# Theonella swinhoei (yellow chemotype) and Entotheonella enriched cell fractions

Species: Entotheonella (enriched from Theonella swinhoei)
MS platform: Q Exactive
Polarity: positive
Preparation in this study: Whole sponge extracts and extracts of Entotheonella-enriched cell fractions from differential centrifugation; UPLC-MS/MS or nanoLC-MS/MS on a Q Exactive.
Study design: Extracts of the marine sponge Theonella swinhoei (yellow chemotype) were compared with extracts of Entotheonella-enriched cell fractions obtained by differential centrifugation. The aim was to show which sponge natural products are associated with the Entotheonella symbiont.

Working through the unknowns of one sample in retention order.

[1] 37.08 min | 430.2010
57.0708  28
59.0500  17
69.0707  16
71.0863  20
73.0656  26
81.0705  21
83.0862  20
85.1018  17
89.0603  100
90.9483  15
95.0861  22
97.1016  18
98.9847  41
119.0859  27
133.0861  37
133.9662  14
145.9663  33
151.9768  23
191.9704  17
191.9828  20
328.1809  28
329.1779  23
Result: Fragments with one fitting formula: 119.0859 C9H11+, 97.1016 C7H13+, 95.0861 C7H11+, 89.0603 C4H9O2+, 85.1018 C6H13+, 83.0862 C6H11+, 81.0705 C6H9+, 73.0656 C4H9O+, 71.0863 C5H11+, 69.0707 C5H9+. No confident formula. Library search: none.

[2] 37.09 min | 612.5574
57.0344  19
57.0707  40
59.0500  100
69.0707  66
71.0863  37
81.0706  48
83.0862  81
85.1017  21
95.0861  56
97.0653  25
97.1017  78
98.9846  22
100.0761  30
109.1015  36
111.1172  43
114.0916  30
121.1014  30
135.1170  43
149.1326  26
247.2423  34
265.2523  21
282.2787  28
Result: Fragments with one fitting formula: 149.1326 C11H17+, 135.1170 C10H15+, 121.1014 C9H13+, 114.0916 C6H12NO+, 111.1172 C8H15+, 109.1015 C8H13+, 100.0761 C5H10NO+, 97.1017 C7H13+, 97.0653 C6H9O+, 95.0861 C7H11+, 85.1017 C6H13+, 83.0862 C6H11+, 81.0706 C6H9+, 71.0863 C5H11+, 69.0707 C5H9+, 59.0500 C3H7O+, 57.0707 C4H9+. No confident formula. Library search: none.

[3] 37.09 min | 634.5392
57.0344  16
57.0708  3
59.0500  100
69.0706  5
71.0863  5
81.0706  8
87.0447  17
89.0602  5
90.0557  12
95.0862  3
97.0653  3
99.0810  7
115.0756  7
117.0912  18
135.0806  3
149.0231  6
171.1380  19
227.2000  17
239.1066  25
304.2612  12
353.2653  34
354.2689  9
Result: Fragments with one fitting formula: 117.0912 C6H13O2+, 115.0756 C6H11O2+, 99.0810 C6H11O+, 90.0557 C3H8NO2+, 87.0447 C4H7O2+, 81.0706 C6H9+, 59.0500 C3H7O+. No confident formula. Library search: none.

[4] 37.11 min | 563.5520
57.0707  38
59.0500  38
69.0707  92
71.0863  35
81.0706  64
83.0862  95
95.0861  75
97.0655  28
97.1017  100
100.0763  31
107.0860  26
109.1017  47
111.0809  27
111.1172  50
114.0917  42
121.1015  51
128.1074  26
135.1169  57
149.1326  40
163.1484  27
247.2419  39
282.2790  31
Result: Fragments with one fitting formula: 163.1484 C12H19+, 149.1326 C11H17+, 135.1169 C10H15+, 128.1074 C7H14NO+, 121.1015 C9H13+, 114.0917 C6H12NO+, 111.1172 C8H15+, 111.0809 C7H11O+, 109.1017 C8H13+, 107.0860 C8H11+, 100.0763 C5H10NO+, 97.1017 C7H13+, 97.0655 C6H9O+, 95.0861 C7H11+, 83.0862 C6H11+, 81.0706 C6H9+, 71.0863 C5H11+, 69.0707 C5H9+, 59.0500 C3H7O+. No confident formula. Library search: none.

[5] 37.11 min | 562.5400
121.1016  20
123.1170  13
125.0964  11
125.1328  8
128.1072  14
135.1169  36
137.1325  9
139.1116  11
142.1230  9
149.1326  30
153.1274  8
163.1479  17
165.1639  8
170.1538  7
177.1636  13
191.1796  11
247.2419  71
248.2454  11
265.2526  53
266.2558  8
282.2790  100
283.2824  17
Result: Fragments with one fitting formula: 165.1639 C12H21+, 149.1326 C11H17+, 142.1230 C8H16NO+, 135.1169 C10H15+, 128.1072 C7H14NO+, 125.1328 C9H17+, 125.0964 C8H13O+, 123.1170 C9H15+, 121.1016 C9H13+. No confident formula. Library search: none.

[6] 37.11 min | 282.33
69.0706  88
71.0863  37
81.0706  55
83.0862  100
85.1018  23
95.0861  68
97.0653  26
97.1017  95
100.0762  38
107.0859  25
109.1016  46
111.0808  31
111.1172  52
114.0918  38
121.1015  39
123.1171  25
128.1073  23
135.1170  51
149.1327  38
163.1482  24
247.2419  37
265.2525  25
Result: Fragments with one fitting formula: 81.0706 C6H9+, 71.0863 C5H11+, 69.0706 C5H9+. No confident formula. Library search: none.

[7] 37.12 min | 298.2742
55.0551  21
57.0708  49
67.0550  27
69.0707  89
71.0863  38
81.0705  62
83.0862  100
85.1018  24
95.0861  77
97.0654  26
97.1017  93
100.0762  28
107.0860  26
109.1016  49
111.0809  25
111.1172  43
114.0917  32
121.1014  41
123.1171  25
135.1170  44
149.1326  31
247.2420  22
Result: Fragments with one fitting formula: 123.1171 C9H15+, 114.0917 C6H12NO+, 111.1172 C8H15+, 111.0809 C7H11O+, 109.1016 C8H13+, 100.0762 C5H10NO+, 97.1017 C7H13+, 97.0654 C6H9O+, 95.0861 C7H11+, 85.1018 C6H13+, 83.0862 C6H11+, 81.0705 C6H9+, 71.0863 C5H11+, 69.0707 C5H9+, 67.0550 C5H7+. No confident formula. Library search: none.

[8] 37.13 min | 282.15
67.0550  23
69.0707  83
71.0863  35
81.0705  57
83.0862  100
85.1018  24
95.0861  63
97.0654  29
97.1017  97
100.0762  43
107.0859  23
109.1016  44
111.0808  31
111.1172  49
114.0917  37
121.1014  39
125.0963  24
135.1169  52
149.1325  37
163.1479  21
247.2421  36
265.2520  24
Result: Fragments with one fitting formula: 135.1169 C10H15+, 121.1014 C9H13+, 114.0917 C6H12NO+, 111.1172 C8H15+, 111.0808 C7H11O+, 109.1016 C8H13+, 107.0859 C8H11+, 100.0762 C5H10NO+, 97.1017 C7H13+, 97.0654 C6H9O+, 95.0861 C7H11+, 85.1018 C6H13+, 83.0862 C6H11+, 81.0705 C6H9+, 71.0863 C5H11+, 69.0707 C5H9+, 67.0550 C5H7+. No confident formula. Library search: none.

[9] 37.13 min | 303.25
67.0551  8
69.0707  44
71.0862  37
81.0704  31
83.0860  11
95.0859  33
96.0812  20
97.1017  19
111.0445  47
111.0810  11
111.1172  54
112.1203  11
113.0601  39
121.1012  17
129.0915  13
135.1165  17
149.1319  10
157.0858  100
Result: Fragments with one fitting formula: 97.1017 C7H13+, 96.0812 C6H10N+, 95.0859 C7H11+, 83.0860 C6H11+, 81.0704 C6H9+, 71.0862 C5H11+, 69.0707 C5H9+. No confident formula. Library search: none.

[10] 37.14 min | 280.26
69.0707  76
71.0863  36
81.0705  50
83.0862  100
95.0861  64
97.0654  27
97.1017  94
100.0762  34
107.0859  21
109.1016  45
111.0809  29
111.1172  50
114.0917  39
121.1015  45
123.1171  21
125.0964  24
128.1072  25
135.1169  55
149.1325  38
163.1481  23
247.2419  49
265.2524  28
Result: Fragments with one fitting formula: 71.0863 C5H11+, 69.0707 C5H9+. No confident formula. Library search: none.

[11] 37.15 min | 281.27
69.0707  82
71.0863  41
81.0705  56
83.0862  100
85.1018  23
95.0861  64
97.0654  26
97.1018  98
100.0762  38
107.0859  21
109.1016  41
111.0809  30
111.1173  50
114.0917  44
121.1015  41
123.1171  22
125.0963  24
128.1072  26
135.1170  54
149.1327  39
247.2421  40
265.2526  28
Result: Fragments with one fitting formula: 81.0705 C6H9+, 71.0863 C5H11+, 69.0707 C5H9+. No confident formula. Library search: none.

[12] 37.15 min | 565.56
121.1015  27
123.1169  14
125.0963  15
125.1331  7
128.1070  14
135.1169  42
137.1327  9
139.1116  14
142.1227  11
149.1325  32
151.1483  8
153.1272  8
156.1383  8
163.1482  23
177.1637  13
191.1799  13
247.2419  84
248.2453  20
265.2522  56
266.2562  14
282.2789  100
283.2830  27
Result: Fragments with one fitting formula: 163.1482 C12H19+, 151.1483 C11H19+, 149.1325 C11H17+, 137.1327 C10H17+, 135.1169 C10H15+, 125.1331 C9H17+, 125.0963 C8H13O+, 123.1169 C9H15+, 121.1015 C9H13+. No confident formula. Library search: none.

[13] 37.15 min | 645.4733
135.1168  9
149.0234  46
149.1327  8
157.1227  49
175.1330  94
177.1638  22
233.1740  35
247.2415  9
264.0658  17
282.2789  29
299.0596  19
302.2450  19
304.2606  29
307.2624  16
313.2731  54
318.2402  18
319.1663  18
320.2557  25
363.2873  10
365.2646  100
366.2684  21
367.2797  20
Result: Fragments with one fitting formula: 157.1227 C9H17O2+, 149.1327 C11H17+. No confident formula. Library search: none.

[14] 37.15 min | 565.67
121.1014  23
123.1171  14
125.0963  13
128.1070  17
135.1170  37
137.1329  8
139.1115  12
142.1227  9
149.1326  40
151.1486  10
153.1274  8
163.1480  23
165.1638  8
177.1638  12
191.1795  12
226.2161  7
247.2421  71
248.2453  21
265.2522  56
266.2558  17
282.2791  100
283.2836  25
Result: Fragments with one fitting formula: 151.1486 C11H19+, 149.1326 C11H17+, 137.1329 C10H17+, 135.1170 C10H15+, 125.0963 C8H13O+, 123.1171 C9H15+, 121.1014 C9H13+. No confident formula. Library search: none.

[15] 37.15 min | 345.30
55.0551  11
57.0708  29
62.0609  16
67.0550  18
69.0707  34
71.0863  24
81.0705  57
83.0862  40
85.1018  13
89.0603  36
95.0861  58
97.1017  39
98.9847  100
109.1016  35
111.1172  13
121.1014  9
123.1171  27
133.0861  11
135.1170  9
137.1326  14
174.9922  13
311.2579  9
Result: Fragments with one fitting formula: 137.1326 C10H17+, 135.1170 C10H15+, 123.1171 C9H15+, 121.1014 C9H13+, 111.1172 C8H15+, 109.1016 C8H13+, 97.1017 C7H13+, 95.0861 C7H11+, 89.0603 C4H9O2+, 85.1018 C6H13+, 83.0862 C6H11+, 81.0705 C6H9+, 71.0863 C5H11+, 69.0707 C5H9+, 67.0550 C5H7+, 62.0609 C2H8NO+. No confident formula. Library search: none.
